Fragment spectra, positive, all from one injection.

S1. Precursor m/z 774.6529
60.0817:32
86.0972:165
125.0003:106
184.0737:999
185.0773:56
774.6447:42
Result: A weak lead: SM 39:1;O2, C44H89N2O6P, [M+H]+. What was isolated is the M+1 isotope of that ion. RT = 14.1 min

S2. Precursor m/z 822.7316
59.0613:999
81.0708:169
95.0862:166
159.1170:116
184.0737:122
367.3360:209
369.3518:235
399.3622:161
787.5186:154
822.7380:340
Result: Low-mass fragments fit 95.0862 C7H11+, 81.0708 C6H9+, 59.0613 C2H7N2+. Formula: undetermined. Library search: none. RT = 15.4 min

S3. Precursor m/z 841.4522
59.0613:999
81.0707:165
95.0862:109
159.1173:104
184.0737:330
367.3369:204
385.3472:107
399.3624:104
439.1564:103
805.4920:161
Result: Low-mass fragments fit 95.0862 C7H11+, 81.0707 C6H9+, 59.0613 C2H7N2+. Formula: undetermined. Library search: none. RT = 15.5 min

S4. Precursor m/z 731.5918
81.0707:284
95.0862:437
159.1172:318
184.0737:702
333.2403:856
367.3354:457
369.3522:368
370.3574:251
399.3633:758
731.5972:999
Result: Low-mass fragments fit 95.0862 C7H11+, 81.0707 C6H9+. Formula: undetermined. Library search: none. RT = 15.8 min

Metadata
Organism: Homo sapiens
Mass spectrometer: Q-Exactive
Preparation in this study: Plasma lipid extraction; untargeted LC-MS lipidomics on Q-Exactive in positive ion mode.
Material: plasma
Method: positive mode LC-MS, Q-Exactive
Clinical group: normal control
Project: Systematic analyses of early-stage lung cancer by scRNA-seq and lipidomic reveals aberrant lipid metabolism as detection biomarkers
